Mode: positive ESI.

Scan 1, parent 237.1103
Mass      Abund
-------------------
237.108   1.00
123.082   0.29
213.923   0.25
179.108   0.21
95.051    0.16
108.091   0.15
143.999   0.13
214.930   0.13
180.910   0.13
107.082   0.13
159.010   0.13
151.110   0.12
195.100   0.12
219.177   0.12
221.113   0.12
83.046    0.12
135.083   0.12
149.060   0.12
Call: Neutral losses: C2H2O to 195.100, C3H2O3 to 151.110. Eluted at 46 s.

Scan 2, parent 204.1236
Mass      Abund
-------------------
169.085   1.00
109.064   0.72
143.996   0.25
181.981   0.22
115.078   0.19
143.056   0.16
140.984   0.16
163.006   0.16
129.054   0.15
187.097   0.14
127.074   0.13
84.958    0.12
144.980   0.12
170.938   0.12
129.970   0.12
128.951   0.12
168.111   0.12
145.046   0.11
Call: Best ion formula, uncertain: C9H18NO4+. Eluted at 46 s.

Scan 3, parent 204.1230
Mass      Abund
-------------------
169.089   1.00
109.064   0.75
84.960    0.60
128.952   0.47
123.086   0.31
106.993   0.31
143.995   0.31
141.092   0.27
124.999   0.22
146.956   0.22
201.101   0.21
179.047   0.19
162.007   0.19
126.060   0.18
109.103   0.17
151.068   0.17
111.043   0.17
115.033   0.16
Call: Best ion formula, uncertain: C9H18NO4+. Much of the strong signal is not assigned to this ion. Eluted at 47 s.

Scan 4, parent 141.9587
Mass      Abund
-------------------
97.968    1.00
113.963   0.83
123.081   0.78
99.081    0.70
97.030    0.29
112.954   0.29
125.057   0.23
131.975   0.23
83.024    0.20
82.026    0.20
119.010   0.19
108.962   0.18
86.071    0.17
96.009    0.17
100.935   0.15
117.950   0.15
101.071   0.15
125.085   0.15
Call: Neutral losses: CO to 113.963, CO2 to 97.968. Eluted at 48 s.

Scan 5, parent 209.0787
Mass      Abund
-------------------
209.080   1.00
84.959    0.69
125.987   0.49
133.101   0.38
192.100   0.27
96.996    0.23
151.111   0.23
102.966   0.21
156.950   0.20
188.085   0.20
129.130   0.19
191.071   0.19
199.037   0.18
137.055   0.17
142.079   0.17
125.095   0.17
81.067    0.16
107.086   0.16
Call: Composition C9H14NaO4+; not identified further. This ion alone may not settle the call. Much of the strong signal is not assigned to this ion. Eluted at 48 s.

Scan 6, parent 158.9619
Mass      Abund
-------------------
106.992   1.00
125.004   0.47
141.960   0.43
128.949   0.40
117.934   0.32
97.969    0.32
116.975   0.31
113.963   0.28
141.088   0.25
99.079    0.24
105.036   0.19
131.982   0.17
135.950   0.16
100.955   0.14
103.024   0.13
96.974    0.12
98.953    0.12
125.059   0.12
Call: Likely inorganic or metal-containing ion. Eluted at 48 s.

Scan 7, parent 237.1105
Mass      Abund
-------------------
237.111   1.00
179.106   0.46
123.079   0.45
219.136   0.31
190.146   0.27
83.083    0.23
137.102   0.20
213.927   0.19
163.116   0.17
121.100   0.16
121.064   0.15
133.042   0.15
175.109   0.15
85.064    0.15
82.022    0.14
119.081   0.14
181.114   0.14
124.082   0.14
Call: Best ion formula, uncertain: C11H18NaO4+. This spectrum alone may not be enough to confirm it. Much of the strong signal is not assigned to this ion. Eluted at 48 s.

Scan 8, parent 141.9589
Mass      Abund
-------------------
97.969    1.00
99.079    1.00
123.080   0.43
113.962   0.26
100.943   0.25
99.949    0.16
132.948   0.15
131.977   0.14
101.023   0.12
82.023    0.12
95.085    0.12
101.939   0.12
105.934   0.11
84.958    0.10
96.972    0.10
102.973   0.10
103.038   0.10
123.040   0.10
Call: Neutral losses: C2H2O to 99.949, CO2 to 97.969. Eluted at 49 s.

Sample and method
Instrument: maXis
Run details: method: maXis; run type: blank
Data set: UCSF E lenta cultures of 30 isolates
Tags: culture
